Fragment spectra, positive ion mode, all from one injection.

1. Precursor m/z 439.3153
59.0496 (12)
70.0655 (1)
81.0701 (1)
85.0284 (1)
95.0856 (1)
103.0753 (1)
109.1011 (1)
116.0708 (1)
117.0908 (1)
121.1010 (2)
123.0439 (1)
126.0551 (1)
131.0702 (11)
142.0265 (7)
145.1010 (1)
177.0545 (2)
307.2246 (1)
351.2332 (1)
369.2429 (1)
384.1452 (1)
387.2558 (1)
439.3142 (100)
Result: Tentative composition C24H43N2O5+. This ion alone may not settle the call. It comes off at 3.6 min.
Peak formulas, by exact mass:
- 439.3142: precursor
- 177.0545: C10H9O3+
- 145.1010: C11H13+
- 142.0265: C6H6O4+•
- 131.0702: C6H11O3+
- 126.0551: C6H8NO2+
- 123.0439: C7H7O2+
- 121.1010: C9H13+
- 117.0908: C6H13O2+
- 116.0708: C5H10NO2+
- 109.1011: C8H13+
- 103.0753: C5H11O2+
- 95.0856: C7H11+
- 85.0284: C4H5O2+
- 81.0701: C6H9+
- 70.0655: C4H8N+
- 59.0496: C3H7O+

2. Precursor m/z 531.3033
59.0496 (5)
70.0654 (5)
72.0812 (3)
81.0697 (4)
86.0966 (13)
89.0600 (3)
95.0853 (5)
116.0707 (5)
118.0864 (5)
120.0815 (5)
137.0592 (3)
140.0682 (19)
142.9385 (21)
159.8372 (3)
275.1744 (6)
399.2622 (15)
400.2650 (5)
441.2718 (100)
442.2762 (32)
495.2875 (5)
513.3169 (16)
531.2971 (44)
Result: Ion C27H44N2NaO7+, likely [M+Na]+ of C27H44N2O7; structure open. This ion alone may not settle the call. It comes off at 3.6 min.
Peak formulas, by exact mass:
- 441.2718: C24H38N2NaO4+ (loss of C3H6O3)
- 399.2622: C22H36N2NaO3+
- 140.0682: C5H11NNaO2+
- 120.0815: C8H10N+
- 118.0864: C5H12NO2+
- 116.0707: C5H10NO2+
- 95.0853: C7H11+
- 86.0966: C5H12N+
- 81.0697: C6H9+
- 70.0654: C4H8N+
- 59.0496: C3H7O+

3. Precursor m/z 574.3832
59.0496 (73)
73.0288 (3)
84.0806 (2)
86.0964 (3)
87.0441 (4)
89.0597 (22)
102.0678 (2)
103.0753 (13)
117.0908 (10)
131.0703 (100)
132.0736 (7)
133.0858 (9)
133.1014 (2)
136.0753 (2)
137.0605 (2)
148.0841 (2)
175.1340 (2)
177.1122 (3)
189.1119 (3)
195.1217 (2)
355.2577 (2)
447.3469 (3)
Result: Ion C26H56NO12+, likely [M+NH4]+ of C26H52O12; structure open. It comes off at 3.6 min.
Possible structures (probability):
- 10% COCCOCCOCCOCCOCCOCCOCCOCCOCCOCCC(=O)OC(C)(C)C as [M+NH4]+
- 5% COCCOCCOCCOCCOCCOCCNCCOCCOCCOCCOCCOCCOC as [M+H]+
- 5% CCCCOCCOCCOCCOCCOCCOCCOCCOCCOCCOCCC(=O)OC as [M+NH4]+
- 80% none of these
Peak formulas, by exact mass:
- 133.0858: C6H13O3+
- 131.0703: C6H11O3+
- 117.0908: C6H13O2+
- 103.0753: C5H11O2+
- 89.0597: C4H9O2+
- 59.0496: C3H7O+

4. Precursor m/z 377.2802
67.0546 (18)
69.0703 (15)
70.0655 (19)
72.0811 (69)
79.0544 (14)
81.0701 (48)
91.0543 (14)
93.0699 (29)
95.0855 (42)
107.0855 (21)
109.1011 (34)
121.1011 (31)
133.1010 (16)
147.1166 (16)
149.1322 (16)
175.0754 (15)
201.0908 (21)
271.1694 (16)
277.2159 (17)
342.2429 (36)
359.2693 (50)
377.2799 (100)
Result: Tentative composition C22H37N2O3+. It comes off at 3.6 min.
Peak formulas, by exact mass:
- 377.2799: precursor
- 359.2693: C22H35N2O2+ (loss of H2O)
- 342.2429: C22H32NO2+ (loss of H2O + NH3)
- 277.2159: C18H29O2+
- 201.0908: C13H13O2+
- 175.0754: C11H11O2+
- 149.1322: C11H17+
- 147.1166: C11H15+
- 133.1010: C10H13+
- 121.1011: C9H13+
- 109.1011: C8H13+
- 107.0855: C8H11+
- 95.0855: C7H11+
- 93.0699: C7H9+
- 91.0543: C7H7+
- 81.0701: C6H9+
- 79.0544: C6H7+
- 72.0811: C4H10N+
- 70.0655: C4H8N+
- 69.0703: C5H9+
- 67.0546: C5H7+

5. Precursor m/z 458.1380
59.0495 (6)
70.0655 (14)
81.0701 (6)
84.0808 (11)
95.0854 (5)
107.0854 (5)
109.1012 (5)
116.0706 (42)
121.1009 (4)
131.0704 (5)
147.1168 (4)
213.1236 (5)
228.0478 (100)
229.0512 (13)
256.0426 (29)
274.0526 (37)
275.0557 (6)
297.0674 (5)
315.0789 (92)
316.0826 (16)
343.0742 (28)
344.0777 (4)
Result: Tentative composition C22H24N3O6S+. Likely class: Carboxylic acids and derivatives. It comes off at 3.6 min.
Possible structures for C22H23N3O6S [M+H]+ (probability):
- 16% O=C(NC(CO)C(=O)N1CCCC1C(=O)O)C1CSC(c2ccc3ccccc3c2O)=N1 (in silico)
- 84% none of these
Peak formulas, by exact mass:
- 343.0742: C17H15N2O4S+
- 315.0789: C16H15N2O3S+
- 274.0526: C14H12NO3S+
- 256.0426: C14H10NO2S+
- 228.0478: C13H10NOS+
- 213.1236: C10H17N2O3+
- 147.1168: C11H15+
- 131.0704: C6H11O3+
- 121.1009: C9H13+
- 116.0706: C5H10NO2+
- 109.1012: C8H13+
- 107.0854: C8H11+
- 95.0854: C7H11+
- 84.0808: C5H10N+
- 81.0701: C6H9+
- 70.0655: C4H8N+
- 59.0495: C3H7O+

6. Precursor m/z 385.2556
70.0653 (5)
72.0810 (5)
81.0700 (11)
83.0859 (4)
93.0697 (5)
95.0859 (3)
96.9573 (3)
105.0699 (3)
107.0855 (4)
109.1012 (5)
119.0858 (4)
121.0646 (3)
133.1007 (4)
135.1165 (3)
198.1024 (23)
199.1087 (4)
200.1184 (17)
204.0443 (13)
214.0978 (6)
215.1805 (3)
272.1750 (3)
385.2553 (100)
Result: Small ions: 135.1165 C10H15+, 133.1007 C10H13+, 119.0858 C9H11+, 109.1012 C8H13+, 107.0855 C8H11+, 105.0699 C8H9+, 95.0859 C7H11+, 93.0697 C7H9+, 83.0859 C6H11+, 81.0700 C6H9+, 72.0810 C4H10N+, 70.0653 C4H8N+. Often a marker: 70.0653 (proline immonium); isomers are possible. It comes off at 3.6 min.

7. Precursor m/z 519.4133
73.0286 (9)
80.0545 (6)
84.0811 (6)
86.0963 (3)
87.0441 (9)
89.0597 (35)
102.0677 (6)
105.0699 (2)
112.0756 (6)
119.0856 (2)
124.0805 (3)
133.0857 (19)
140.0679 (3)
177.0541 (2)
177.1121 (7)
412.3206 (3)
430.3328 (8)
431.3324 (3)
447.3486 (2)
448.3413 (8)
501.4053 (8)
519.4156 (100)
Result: Tentative composition C31H55N2O4+. It comes off at 3.6 min.
Peak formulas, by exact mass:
- 519.4156: precursor
- 501.4053: C31H53N2O3+ (loss of H2O)
- 448.3413: C27H46NO4+ (loss of C4H9N)
- 447.3486: C28H47O4+ (loss of C3H8N2)
- 430.3328: C27H44NO3+ (loss of C4H11NO)
- 177.0541: C10H9O3+
- 119.0856: C9H11+
- 112.0756: C6H10NO+
- 105.0699: C8H9+
- 87.0441: C4H7O2+
- 86.0963: C5H12N+
- 84.0811: C5H10N+
- 73.0286: C3H5O2+

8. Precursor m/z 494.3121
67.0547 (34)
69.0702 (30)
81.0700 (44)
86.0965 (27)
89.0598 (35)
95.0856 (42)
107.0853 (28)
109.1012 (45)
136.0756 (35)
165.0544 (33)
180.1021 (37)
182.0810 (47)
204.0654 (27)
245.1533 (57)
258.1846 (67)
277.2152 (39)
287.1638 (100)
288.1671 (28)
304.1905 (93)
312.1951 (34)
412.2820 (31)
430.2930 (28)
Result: Ion C27H44NO7+, likely [M+H]+ of C27H43NO7; structure open. It comes off at 3.6 min.
Peak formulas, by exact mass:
- 304.1905: C18H26NO3+
- 287.1638: C18H23O3+
- 277.2152: C18H29O2+
- 258.1846: C17H24NO+
- 245.1533: C16H21O2+
- 204.0654: C11H10NO3+
- 182.0810: C9H12NO3+
- 180.1021: C10H14NO2+
- 165.0544: C9H9O3+
- 136.0756: C8H10NO+
- 109.1012: C8H13+
- 107.0853: C8H11+
- 95.0856: C7H11+
- 86.0965: C5H12N+
- 81.0700: C6H9+
- 69.0702: C5H9+
- 67.0547: C5H7+

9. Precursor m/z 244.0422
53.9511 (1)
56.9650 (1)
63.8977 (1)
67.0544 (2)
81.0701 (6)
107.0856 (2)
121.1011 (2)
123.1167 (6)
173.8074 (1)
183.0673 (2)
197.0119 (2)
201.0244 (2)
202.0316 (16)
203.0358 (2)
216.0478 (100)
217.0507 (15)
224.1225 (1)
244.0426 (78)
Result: Ion C13H10NO2S+, likely [M+H]+ of C13H9NO2S; structure open. It comes off at 3.6 min.
Peak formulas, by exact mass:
- 244.0426: precursor
- 216.0478: C12H10NOS+ (loss of CO)
- 202.0316: C11H8NOS+ (loss of C2H2O)

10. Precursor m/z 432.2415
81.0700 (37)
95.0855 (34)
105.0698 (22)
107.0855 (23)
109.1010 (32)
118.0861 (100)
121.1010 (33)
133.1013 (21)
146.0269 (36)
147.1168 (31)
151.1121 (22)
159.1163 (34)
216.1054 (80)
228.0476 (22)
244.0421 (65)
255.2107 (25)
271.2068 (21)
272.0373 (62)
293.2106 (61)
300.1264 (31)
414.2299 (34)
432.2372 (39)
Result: Tentative composition C21H38NO6S+. This scan alone may not settle the call. It comes off at 3.6 min.
Peak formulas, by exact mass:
- 432.2372: precursor
- 414.2299: C21H36NO5S+ (loss of H2O)
- 300.1264: C14H22NO4S+
- 293.2106: C18H29O3+
- 271.2068: C19H27O+
- 255.2107: C19H27+
- 228.0476: C13H10NOS+
- 216.1054: C10H18NO2S+
- 159.1163: C12H15+
- 151.1121: C10H15O+
- 147.1168: C11H15+
- 146.0269: C5H8NO2S+
- 133.1013: C10H13+
- 121.1010: C9H13+
- 118.0861: C5H12NO2+
- 109.1010: C8H13+
- 107.0855: C8H11+
- 105.0698: C8H9+
- 95.0855: C7H11+
- 81.0700: C6H9+

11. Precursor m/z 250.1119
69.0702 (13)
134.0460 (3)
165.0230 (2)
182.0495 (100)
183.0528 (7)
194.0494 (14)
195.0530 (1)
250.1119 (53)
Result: [M+H]+ of C11H15N5S; best candidate, uncertain: N-(3-methylbut-2-enyl)-2-methylsulfanyl-7H-purin-6-amine, CSc1nc(NCC=C(C)C)c2[nH]cnc2n1. It comes off at 3.6 min.
Possible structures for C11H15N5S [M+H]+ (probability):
- 62% N-(3-methylbut-2-enyl)-2-methylsulfanyl-7H-purin-6-amine, CSc1nc(NCC=C(C)C)c2[nH]cnc2n1
- 38% none of these
Peak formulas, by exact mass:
- 250.1119: precursor
- 194.0494: C7H8N5S+ (loss of C4H8)
- 182.0495: C6H8N5S+ (loss of C5H8)
- 69.0702: C5H9+

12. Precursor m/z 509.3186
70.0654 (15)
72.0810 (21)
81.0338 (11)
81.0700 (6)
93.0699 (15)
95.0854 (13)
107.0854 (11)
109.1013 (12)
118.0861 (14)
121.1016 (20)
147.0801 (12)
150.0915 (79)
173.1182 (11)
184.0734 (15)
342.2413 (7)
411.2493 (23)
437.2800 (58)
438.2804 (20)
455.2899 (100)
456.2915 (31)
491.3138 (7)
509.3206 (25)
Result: Ion C27H45N2O7+, likely [M+H]+ of C27H44N2O7; structure open. It comes off at 3.6 min.
Peak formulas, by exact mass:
- 509.3206: precursor
- 491.3138: C27H43N2O6+ (loss of H2O)
- 455.2899: C27H39N2O4+ (loss of 3 H2O)
- 437.2800: C27H37N2O3+ (loss of H8O4)
- 411.2493: C21H35N2O6+ (loss of C6H10O)
- 342.2413: C22H32NO2+
- 184.0734: C9H12O4+•
- 173.1182: C9H17O3+
- 150.0915: C9H12NO+
- 147.0801: C10H11O+
- 121.1016: C9H13+
- 118.0861: C5H12NO2+
- 109.1013: C8H13+
- 107.0854: C8H11+
- 95.0854: C7H11+
- 93.0699: C7H9+
- 81.0700: C6H9+
- 81.0338: C5H5O+
- 72.0810: C4H10N+
- 70.0654: C4H8N+

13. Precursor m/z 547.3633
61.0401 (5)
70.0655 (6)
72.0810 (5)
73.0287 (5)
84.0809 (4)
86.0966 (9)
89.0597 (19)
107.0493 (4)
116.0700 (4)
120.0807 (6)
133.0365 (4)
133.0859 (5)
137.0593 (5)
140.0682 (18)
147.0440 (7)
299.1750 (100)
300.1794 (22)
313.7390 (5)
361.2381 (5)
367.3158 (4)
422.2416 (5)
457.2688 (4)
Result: Tentative composition C32H51O7+. This scan alone may not settle the call. Some main peaks are unassigned, so the spectrum may be mixed. It comes off at 3.6 min.

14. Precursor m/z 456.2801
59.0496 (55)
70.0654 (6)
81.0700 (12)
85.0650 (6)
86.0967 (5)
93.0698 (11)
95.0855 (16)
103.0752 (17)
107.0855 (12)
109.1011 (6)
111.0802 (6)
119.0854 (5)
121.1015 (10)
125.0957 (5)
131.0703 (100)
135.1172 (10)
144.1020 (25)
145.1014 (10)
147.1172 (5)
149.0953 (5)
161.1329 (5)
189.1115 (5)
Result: Small ions: 161.1329 C12H17+, 147.1172 C11H15+, 145.1014 C11H13+, 135.1172 C10H15+, 121.1015 C9H13+, 109.1011 C8H13+, 107.0855 C8H11+, 95.0855 C7H11+, 93.0698 C7H9+, 86.0967 C5H12N+, 85.0650 C5H9O+, 81.0700 C6H9+, 70.0654 C4H8N+, 59.0496 C3H7O+. Formula candidates: C20H42NO10+ (score 0.43, explains 100%). It comes off at 3.6 min.

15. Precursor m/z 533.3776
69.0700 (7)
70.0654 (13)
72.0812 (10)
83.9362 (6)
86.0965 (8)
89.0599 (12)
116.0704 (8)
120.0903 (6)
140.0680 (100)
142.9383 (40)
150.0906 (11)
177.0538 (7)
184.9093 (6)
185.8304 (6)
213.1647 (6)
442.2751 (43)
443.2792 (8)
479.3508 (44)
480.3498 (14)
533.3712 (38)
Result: Small ions: 116.0704 C5H10NO2+, 89.0599 C4H9O2+, 86.0965 C5H12N+, 72.0812 C4H10N+, 70.0654 C4H8N+, 69.0700 C5H9+. It comes off at 3.6 min.

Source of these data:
Source: Mus musculus
Acquired on: Q Exactive
Run details: material: feces; method: C18 UHPLC, Q Exactive, positive mode; strain: C57BL/6N
Project: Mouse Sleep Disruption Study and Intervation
